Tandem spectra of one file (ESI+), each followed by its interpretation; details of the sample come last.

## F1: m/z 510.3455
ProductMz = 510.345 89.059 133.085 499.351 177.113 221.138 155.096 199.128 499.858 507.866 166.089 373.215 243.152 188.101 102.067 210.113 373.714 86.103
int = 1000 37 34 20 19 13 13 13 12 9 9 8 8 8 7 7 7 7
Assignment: Best ion formula, uncertain: C25H54NO5P2+. This scan alone may not settle the call. RT = 8.1 min

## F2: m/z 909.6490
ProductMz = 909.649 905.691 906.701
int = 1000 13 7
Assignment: Best ion formula, uncertain: C46H94NaO15+. This ion alone may not settle the call. RT = 8.1 min

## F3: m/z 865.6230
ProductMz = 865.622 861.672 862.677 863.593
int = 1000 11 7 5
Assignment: Best ion formula, uncertain: C44H90NaO14+. This ion alone may not settle the call. RT = 8.1 min

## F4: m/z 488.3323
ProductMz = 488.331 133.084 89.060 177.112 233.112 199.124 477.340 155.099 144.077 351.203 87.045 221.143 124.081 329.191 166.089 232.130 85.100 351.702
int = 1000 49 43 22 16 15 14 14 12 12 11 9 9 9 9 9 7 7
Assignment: By mass alone: 89.060 C4H9O2+. Often a marker: 89.060 (polyethylene glycol unit); isomers are possible. Formula: undetermined. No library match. RT = 8.1 min

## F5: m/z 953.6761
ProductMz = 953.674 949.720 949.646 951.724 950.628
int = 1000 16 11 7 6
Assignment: The ion is C48H98NaO16+. This ion alone may not settle the call. RT = 8.1 min

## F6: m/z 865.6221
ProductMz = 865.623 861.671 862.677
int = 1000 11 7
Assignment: Best ion formula, uncertain: C44H90NaO14+. This ion alone may not settle the call. RT = 8.1 min

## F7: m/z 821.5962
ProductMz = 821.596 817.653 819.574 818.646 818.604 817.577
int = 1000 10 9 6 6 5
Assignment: Best ion formula, uncertain: C42H86NaO13+. This ion alone may not settle the call. RT = 8.2 min

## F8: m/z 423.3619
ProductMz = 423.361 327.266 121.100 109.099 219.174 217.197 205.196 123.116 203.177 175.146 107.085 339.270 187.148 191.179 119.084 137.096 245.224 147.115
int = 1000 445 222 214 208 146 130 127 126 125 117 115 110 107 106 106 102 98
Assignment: Ion C30H47O+, likely [M+H]+ of C30H46O; structure open. RT = 8.2 min

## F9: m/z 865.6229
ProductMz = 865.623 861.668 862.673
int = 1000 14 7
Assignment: Best ion formula, uncertain: C44H90NaO14+. This ion alone may not settle the call. RT = 8.2 min

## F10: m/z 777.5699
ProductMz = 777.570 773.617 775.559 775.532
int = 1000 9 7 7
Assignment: Best ion formula, uncertain: C40H82NaO12+. This ion alone may not settle the call. RT = 8.2 min

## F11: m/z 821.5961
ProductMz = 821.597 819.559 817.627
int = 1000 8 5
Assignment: Best ion formula, uncertain: C42H86NaO13+. This ion alone may not settle the call. RT = 8.2 min

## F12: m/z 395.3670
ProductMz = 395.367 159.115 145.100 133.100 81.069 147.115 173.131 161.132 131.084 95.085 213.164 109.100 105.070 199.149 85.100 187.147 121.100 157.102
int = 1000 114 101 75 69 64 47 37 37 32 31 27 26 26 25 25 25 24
ann = [C29H47+ precursor] - [C11H13+] - [C6H9+] - [C13H17+] [C12H17+] - [C7H11+] [C16H21+] [C8H13+] [C8H9+] [C15H19+] [C6H13+] - [C9H13+] [C12H13+]
Assignment: The ion is C29H47+. This scan alone may not settle the call. RT = 8.2 min

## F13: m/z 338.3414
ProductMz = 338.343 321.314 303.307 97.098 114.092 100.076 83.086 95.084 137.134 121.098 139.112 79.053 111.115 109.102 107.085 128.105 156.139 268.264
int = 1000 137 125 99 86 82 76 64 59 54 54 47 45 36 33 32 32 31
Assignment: Probably FA 22:1 amide, C22H43NO, as [M+H]+. RT = 8.2 min

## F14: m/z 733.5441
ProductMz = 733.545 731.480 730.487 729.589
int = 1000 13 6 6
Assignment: Best ion formula, uncertain: C38H78NaO11+. This ion alone may not settle the call. RT = 8.2 min

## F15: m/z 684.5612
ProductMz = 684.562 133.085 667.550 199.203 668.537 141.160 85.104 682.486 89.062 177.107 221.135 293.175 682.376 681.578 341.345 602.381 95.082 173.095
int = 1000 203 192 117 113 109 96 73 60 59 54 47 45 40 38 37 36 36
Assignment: Best ion formula, uncertain: C36H78NO10+. RT = 8.2 min

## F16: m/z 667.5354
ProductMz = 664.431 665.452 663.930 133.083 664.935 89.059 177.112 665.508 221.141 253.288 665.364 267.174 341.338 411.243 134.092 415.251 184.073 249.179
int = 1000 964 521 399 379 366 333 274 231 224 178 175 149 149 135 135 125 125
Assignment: Best ion formula, uncertain: C36H75O10+. Much of the strong signal is not assigned to this ion. RT = 8.3 min

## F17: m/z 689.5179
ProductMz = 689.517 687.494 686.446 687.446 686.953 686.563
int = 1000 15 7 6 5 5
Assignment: Best ion formula, uncertain: C36H74NaO10+. This ion alone may not settle the call. RT = 8.3 min

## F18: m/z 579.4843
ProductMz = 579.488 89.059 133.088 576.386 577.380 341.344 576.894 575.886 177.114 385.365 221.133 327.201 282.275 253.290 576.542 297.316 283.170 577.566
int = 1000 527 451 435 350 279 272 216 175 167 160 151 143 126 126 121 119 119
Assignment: By mass alone: 89.059 C4H9O2+. Often a marker: 89.059 (polyethylene glycol unit); isomers are possible. Formula: undetermined. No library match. RT = 8.3 min

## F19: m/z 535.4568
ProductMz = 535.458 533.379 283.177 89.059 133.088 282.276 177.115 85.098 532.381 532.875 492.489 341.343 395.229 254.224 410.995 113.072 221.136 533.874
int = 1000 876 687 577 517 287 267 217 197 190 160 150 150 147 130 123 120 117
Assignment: Best ion formula, uncertain: C30H63O7+. RT = 8.3 min

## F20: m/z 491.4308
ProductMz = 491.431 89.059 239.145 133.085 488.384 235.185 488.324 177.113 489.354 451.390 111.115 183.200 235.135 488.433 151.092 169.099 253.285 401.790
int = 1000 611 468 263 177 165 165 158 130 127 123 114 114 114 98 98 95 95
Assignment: Ion C28H59O6+, likely [M+H]+ of C28H58O6; structure open. RT = 8.3 min

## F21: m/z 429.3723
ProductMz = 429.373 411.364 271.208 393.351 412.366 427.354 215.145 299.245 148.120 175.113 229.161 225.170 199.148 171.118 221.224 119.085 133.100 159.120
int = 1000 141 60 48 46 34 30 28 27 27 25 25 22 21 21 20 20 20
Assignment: Best ion formula, uncertain: C29H49O2+. RT = 8.3 min

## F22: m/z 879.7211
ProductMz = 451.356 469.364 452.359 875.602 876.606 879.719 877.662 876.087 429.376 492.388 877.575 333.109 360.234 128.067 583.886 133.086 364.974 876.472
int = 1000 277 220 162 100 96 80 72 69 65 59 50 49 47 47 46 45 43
ann = [C31H47O2+] [C29H50NaO3+] - - - [C58H96NaO4+ precursor] - - - - - [C19H18NaO4+] - - - - - -
Assignment: Best ion formula, uncertain: C58H96NaO4+. This scan alone may not settle the call. RT = 8.4 min

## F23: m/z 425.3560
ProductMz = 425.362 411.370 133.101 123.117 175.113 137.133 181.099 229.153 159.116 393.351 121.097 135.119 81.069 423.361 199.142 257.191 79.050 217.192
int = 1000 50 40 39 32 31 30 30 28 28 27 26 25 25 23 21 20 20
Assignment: By mass alone: 159.116 C12H15+, 133.101 C10H13+, 123.117 C9H15+, 121.097 C4H13N2O2+, 81.069 C6H9+. Formula: undetermined. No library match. RT = 8.4 min

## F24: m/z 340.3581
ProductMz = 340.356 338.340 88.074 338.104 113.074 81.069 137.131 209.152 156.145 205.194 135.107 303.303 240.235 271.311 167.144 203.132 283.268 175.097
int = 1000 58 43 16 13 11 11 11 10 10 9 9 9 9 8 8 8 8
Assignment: The ion is C22H46NO+. This scan alone may not settle the call. RT = 8.5 min

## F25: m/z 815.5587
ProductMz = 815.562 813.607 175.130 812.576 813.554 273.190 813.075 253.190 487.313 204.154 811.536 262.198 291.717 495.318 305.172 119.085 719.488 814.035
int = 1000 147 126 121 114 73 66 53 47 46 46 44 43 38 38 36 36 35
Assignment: Best ion formula, uncertain: C42H82NNaO10P+. What was isolated is the M+1 isotope of that ion. RT = 8.5 min
